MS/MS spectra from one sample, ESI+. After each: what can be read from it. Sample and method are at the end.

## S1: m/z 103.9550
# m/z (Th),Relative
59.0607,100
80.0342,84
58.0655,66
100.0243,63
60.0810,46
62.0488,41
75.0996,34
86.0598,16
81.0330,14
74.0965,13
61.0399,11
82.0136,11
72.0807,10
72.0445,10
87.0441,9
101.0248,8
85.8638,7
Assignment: No annotation. It comes off at 12.0 min.

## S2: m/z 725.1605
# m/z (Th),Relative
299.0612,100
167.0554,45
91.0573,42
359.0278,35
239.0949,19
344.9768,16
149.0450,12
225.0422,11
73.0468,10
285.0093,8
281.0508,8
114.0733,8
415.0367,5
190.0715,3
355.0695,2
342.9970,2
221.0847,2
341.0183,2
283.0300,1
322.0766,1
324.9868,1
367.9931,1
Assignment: Likely siloxane background ion. It comes off at 11.3 min.

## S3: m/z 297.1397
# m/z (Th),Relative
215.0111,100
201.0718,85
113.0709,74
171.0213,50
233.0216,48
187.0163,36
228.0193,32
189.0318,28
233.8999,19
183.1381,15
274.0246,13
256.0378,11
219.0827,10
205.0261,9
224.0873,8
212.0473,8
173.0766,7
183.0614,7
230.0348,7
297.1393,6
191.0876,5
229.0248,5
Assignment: Likely metal adduct ion. It comes off at 7.6 min.

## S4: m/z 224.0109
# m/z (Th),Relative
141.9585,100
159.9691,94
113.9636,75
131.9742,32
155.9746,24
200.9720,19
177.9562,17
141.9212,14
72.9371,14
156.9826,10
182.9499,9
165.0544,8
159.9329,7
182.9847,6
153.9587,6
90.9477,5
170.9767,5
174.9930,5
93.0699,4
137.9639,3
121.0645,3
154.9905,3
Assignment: Likely inorganic or metal-containing ion. It comes off at 13.7 min.

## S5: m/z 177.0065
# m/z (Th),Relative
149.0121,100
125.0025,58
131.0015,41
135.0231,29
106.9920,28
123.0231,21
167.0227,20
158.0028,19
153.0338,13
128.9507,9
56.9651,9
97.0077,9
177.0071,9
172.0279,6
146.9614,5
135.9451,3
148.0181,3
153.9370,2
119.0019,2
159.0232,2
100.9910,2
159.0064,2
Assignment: Probably not a sample metabolite as such: calcium adduct ion, CaC5H8NO2Na+. It comes off at 2.8 min.

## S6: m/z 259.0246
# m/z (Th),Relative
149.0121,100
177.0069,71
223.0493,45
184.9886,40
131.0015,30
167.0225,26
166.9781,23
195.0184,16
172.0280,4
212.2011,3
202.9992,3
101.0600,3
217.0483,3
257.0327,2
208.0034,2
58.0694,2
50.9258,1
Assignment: Likely metal adduct ion. It comes off at 4.0 min.

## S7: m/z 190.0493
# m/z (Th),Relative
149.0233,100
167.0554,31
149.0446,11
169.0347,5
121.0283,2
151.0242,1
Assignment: Best ion formula, uncertain: C10H8NO3+. It comes off at 7.6 min.
Peak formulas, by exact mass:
  149.0233 = C8H5O3+ (loss of C2H3N)

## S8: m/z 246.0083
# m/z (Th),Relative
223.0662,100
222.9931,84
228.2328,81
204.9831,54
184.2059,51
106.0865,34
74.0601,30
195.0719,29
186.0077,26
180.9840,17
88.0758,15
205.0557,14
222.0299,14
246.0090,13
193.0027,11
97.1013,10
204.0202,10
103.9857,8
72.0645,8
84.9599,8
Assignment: No annotation. It comes off at 5.0 min.

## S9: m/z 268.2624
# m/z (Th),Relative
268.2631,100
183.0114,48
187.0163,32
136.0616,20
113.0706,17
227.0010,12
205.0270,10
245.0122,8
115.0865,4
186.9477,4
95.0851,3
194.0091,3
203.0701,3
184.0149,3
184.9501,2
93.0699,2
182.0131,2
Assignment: Best ion formula, uncertain: C17H34NO+. This ion alone may not settle the call. Some main peaks are unassigned, so the spectrum may be mixed. It comes off at 6.1 min.

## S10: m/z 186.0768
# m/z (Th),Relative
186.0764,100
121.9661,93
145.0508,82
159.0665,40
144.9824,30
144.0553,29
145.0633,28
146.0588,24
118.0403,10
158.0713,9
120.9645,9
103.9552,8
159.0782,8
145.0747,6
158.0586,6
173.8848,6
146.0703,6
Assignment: Best ion formula, uncertain: C9H8N5+. It comes off at 9.4 min.
Peak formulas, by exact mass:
  186.0764 = precursor
  159.0665 = C8H7N4+ (loss of HCN)
  146.0703 = C8H8N3+ (loss of CN2)
  146.0588 = C7H6N4+•
  145.0633 = C8H7N3+•
  145.0508 = C7H5N4+ (loss of C2H3N)
  144.0553 = C8H6N3+ (loss of CH2N2)
  118.0403 = C6H4N3+ (loss of C3H4N2)

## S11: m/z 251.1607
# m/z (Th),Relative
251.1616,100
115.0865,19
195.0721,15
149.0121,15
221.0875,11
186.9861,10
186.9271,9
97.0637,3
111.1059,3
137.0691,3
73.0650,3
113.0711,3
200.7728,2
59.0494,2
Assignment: Low-mass fragments fit 115.0865 C5H11N2O+, 73.0650 C4H9O+, 59.0494 C3H7O+. It comes off at 4.2 min.

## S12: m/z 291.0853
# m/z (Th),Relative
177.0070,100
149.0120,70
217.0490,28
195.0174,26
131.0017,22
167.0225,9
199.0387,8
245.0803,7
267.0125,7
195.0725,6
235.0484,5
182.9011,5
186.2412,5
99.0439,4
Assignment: Likely metal adduct ion. It comes off at 3.8 min.

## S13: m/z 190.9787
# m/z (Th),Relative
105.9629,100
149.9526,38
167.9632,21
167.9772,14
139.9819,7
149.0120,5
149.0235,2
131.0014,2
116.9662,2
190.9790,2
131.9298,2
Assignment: Likely inorganic or metal-containing ion. It comes off at 3.1 min.

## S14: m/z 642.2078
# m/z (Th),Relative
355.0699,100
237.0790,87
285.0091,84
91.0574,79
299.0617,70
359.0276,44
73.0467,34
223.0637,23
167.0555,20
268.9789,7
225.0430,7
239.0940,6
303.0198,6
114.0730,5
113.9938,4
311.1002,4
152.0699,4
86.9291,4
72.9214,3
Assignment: Likely siloxane background ion. It comes off at 10.8 min.

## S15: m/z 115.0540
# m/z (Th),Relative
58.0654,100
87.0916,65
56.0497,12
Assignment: Best ion formula, uncertain: C9H7+. Possibly formed in the source. It comes off at 7.0 min.

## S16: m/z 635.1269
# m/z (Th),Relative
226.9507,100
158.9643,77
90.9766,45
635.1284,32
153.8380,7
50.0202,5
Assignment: Likely inorganic or metal-containing ion. It comes off at 8.5 min.

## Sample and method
MS platform: Q Exactive
Method: LC-MS/MS, Q Exactive, DDA
Run type: blank
Title: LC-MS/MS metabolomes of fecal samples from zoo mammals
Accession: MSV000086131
